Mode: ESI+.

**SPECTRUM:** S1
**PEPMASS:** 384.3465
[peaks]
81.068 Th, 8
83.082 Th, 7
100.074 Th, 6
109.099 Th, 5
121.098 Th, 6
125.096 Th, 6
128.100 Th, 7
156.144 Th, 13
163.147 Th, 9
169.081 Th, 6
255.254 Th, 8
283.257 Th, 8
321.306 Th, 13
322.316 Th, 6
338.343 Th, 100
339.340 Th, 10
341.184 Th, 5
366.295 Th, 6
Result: C23H46NO3+; most likely C23H45NO3 as [M+H]+. No structure assigned. Observed at 7.7 min.
Fragment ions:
- m/z 125.096 C8H13O+
- m/z 163.147 C12H19+
- m/z 338.343 C22H44NO+ (loss of CH2O2)

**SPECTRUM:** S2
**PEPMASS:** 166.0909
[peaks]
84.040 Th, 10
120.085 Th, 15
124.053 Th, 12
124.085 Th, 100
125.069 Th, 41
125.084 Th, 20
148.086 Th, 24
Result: Mass differences fit CH2O2 to 120.085. Formula: undetermined. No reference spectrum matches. Observed at 8.1 min.

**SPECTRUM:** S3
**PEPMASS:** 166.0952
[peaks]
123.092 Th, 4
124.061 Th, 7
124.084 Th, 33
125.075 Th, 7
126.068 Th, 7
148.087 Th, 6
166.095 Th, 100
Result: C6H13N3NaO+; most likely C6H13N3O as [M+Na]+. No structure assigned. This scan alone may not settle the call. Observed at 8.2 min.
Fragment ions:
- m/z 124.084 C4H11N3Na+ (loss of C2H2O)
- m/z 166.095 C6H13N3NaO+ (precursor)

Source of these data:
Mass spectrometer: maXis
Study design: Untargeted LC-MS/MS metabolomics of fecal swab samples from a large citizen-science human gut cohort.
Run type: blank
Dataset: AmericanGut3K dataset
Keywords: Fecal
